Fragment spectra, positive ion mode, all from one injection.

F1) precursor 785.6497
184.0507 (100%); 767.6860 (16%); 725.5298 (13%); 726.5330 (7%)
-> Best ion formula, uncertain: C45H90N2O6P+. It comes off at 21.8 min.

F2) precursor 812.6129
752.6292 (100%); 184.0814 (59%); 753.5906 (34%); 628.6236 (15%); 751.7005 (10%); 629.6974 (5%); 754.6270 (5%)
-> Probably PC 38:3, C46H86NO8P, as [M+H]+. A better scan would help confirm this. It comes off at 21.8 min.
Fragment ions: 628.6236 = C39H82NO4+

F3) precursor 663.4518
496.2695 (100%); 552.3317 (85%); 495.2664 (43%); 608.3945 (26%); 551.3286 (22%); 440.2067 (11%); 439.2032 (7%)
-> [M+H]+ of C42H63O4P, probably Tris(2,4-di-tert-butylphenyl)phosphate, CC(C)(C)c1ccc(OP(=O)(Oc2ccc(C(C)(C)C)cc2C(C)(C)C)Oc2ccc(C(C)(C)C)cc2C(C)(C)C)c(C(C)(C)C)c1. It comes off at 20.9 min.

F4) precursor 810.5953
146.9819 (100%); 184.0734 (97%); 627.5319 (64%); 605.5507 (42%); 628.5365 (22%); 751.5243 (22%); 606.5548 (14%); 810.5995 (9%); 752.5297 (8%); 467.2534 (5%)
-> Best ion formula, uncertain: C44H86NNaO8P+. A better scan would help confirm this. It comes off at 21.9 min.
Fragment ions: 810.5995 = precursor | 751.5243 = C41H77NaO8P+ (C3H9N lost) | 467.2534 = C23H41NaO6P+ | 146.9819 = C2H5NaO4P+

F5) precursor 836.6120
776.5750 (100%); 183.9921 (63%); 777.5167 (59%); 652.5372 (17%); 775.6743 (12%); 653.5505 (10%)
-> Best ion formula, uncertain: C46H88NNaO8P+. It comes off at 21.3 min.

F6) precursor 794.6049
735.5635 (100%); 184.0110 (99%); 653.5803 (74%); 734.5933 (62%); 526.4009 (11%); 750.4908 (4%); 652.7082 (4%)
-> Best ion formula, uncertain: C46H85NO7P+. A better scan would help confirm this. It comes off at 21.5 min.

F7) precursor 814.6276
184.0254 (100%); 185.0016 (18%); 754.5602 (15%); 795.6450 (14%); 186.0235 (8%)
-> Best ion formula, uncertain: C46H89NO8P+. A better scan would help confirm this. It comes off at 22.0 min.

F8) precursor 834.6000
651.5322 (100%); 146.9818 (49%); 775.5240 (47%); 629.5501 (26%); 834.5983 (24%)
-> Best ion formula, uncertain: C46H86NNaO8P+. It comes off at 21.2 min.
Fragment ions: 834.5983 = precursor | 775.5240 = C43H77NaO8P+ (C3H9N lost) | 146.9818 = C2H5NaO4P+

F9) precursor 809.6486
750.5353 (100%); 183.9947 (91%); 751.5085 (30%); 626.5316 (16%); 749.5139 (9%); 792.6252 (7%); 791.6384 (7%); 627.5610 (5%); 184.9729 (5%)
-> Best ion formula, uncertain: C47H90N2O6P+. A better scan would help confirm this. Some main peaks are unassigned, so the spectrum may be mixed. It comes off at 21.0 min.

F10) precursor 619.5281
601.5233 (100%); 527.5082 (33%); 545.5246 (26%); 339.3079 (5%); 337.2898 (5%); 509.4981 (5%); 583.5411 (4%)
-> Ion formula C39H71O5+; adduct and structure open. A better scan would help confirm this. It comes off at 22.4 min.

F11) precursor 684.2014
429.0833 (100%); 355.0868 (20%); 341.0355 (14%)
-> Reads as siloxane background ion. It comes off at 21.6 min.

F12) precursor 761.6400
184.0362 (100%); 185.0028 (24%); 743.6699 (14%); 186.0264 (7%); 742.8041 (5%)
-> A weak lead: SM 38:1;O2, C43H87N2O6P, [M+H]+. The selected precursor is its M+2 isotope peak. It comes off at 21.9 min.

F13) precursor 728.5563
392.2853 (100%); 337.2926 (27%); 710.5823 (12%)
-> Ion formula C41H79NO7P+; adduct and structure open. Class: Glycerophospholipids. A better scan would help confirm this. It comes off at 21.9 min.

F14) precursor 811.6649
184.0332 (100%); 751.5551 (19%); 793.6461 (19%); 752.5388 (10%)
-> Best ion formula, uncertain: C47H92N2O6P+. A better scan would help confirm this. Some main peaks are unassigned, so the spectrum may be mixed. It comes off at 22.0 min.

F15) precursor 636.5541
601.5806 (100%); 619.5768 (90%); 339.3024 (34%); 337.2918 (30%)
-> Best ion formula, uncertain: C39H74NO5+. A better scan would help confirm this. Some main peaks are unassigned, so the spectrum may be mixed. It comes off at 22.3 min.

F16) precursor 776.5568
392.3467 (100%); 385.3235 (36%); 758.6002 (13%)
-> Ion formula C45H79NO7P+; adduct and structure open. A better scan would help confirm this. It comes off at 21.3 min.

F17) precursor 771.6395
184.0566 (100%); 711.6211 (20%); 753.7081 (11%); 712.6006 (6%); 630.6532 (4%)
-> Best ion formula, uncertain: C44H88N2O6P+. A better scan would help confirm this. Some main peaks are unassigned, so the spectrum may be mixed. It comes off at 21.4 min.

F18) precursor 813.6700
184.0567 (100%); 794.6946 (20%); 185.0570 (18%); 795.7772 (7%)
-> Best ion formula, uncertain: C47H92N2O6P+. The selected precursor is its M+2 isotope peak. It comes off at 22.1 min.

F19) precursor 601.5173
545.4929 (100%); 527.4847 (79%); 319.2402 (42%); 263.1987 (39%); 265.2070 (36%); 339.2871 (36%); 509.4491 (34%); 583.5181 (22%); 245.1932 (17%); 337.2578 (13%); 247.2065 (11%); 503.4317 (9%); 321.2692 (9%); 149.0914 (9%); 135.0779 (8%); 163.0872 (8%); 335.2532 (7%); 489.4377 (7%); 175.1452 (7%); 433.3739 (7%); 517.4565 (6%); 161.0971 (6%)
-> Best ion formula, uncertain: C39H69O4+. A better scan would help confirm this. It comes off at 22.3 min.

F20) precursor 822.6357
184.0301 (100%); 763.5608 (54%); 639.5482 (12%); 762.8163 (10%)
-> Ion C48H89NO7P+, likely [M+H]+ of C48H88NO7P; structure open. A better scan would help confirm this. It comes off at 21.6 min.
Fragment ions: 763.5608 = C45H80O7P+ (C3H9N lost)

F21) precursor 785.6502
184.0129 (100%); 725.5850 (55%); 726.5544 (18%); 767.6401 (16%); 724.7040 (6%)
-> Probably SM 40:2;O2, C45H89N2O6P, as [M+H]+. It comes off at 22.4 min.
Fragment ions: 767.6401 = C45H88N2O5P+ (H2O lost) | 725.5850 = C43H82O6P+ (C2H8N2 lost)

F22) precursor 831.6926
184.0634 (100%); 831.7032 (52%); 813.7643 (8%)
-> Ion C47H96N2O7P+, likely [M+H]+ of C47H95N2O7P; structure open. A better scan would help confirm this. It comes off at 22.4 min.
Fragment ions: 831.7032 = precursor | 184.0634 = C11H8N2O+•

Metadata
MS platform: LTQ Velos ETD
Study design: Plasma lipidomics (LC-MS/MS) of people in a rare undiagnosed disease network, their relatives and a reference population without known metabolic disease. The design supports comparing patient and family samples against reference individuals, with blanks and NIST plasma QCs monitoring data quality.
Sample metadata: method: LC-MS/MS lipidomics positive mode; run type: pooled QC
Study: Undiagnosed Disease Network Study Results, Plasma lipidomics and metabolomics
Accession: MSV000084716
